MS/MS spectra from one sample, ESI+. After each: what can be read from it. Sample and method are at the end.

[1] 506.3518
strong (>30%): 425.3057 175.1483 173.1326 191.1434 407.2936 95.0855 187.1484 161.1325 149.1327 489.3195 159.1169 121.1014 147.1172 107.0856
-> Small ions: 173.1326 C13H17+, 161.1325 C12H17+, 159.1169 C12H15+, 149.1327 C11H17+, 147.1172 C11H15+, 107.0856 C8H11+, 95.0855 C7H11+. tR 4.4 min.

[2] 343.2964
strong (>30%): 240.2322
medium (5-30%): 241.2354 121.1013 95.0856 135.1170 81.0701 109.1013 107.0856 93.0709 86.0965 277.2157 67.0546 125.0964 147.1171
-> Tentative composition C19H39N2O3+. Class: Carboxylic acids and derivatives. tR 4.3 min.
Assigned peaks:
67.0546 = C5H7+
81.0701 = C6H9+
86.0965 = C5H12N+
93.0709 = C7H9+
95.0856 = C7H11+
107.0856 = C8H11+
109.1013 = C8H13+
125.0964 = C8H13O+
135.1170 = C10H15+
147.1171 = C11H15+
240.2322 = C15H30NO+

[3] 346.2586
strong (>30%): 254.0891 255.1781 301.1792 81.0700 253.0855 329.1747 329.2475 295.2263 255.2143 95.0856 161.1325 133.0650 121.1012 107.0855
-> Small ions: 161.1325 C12H17+, 107.0855 C8H11+, 95.0856 C7H11+, 81.0700 C6H9+. tR 4.1 min.

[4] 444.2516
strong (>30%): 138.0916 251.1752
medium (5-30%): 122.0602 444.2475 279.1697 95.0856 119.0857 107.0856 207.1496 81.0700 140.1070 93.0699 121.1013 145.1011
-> Ranked ion formulas (unconfirmed): C22H39NO6P+ (score 0.29, explains 96%); C21H38N3O5S+ (score 0.08, explains 100%). Small ions: 145.1011 C11H13+, 119.0857 C9H11+, 107.0856 C8H11+, 95.0856 C7H11+, 93.0699 C7H9+, 81.0700 C6H9+. tR 4.2 min.

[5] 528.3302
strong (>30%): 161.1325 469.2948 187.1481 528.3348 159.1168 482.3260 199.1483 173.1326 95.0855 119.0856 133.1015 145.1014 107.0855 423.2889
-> Ion C31H46NO6+, likely [M+H]+ of C31H45NO6; structure open. tR 4.2 min.
Assigned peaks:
95.0855 = C7H11+
107.0855 = C8H11+
119.0856 = C9H11+
133.1015 = C10H13+
145.1014 = C11H13+
159.1168 = C12H15+
161.1325 = C12H17+
173.1326 = C13H17+
187.1481 = C14H19+
199.1483 = C15H19+
423.2889 = C28H39O3+
469.2948 = C29H41O5+ (C2H5NO lost)
482.3260 = C30H44NO4+ (CH2O2 lost)
528.3348 = C31H46NO6+ (precursor)

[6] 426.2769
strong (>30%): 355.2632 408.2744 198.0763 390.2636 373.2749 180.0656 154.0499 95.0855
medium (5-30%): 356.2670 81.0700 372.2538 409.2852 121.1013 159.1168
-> Small ions: 159.1168 C12H15+, 95.0855 C7H11+, 81.0700 C6H9+. tR 4.2 min.

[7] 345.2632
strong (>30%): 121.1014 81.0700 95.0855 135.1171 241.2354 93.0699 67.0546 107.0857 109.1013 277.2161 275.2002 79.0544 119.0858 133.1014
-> Small ions: 135.1171 C10H15+, 133.1014 C10H13+, 119.0858 C9H11+, 109.1013 C8H13+, 107.0857 C8H11+, 95.0855 C7H11+, 93.0699 C7H9+, 81.0700 C6H9+, 79.0544 C6H7+, 67.0546 C5H7+. tR 4.3 min.

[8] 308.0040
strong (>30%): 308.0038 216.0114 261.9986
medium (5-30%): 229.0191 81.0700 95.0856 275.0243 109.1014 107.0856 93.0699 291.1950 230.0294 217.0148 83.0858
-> Ion C13H10NO4S2+, likely [M+H]+ of C13H9NO4S2; structure open. tR 4.1 min.

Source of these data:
Organism: Mus musculus
MS platform: Q-Exactive
Preparation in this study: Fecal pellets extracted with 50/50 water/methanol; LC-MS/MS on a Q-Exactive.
Medium: high-fat diet
Latitude and longitude as deposited: 32.84 N, 117.26 W
Cage: 5
Treatment: intermittent hypoxia (IHH)
Material: feces
Extract: 50/50 water/methanol
Setting: In chamber
Genotype: LDLR knockout
Dose: 6 weeks
Time: collection 1
Title: Mouse Fecal Metabolites
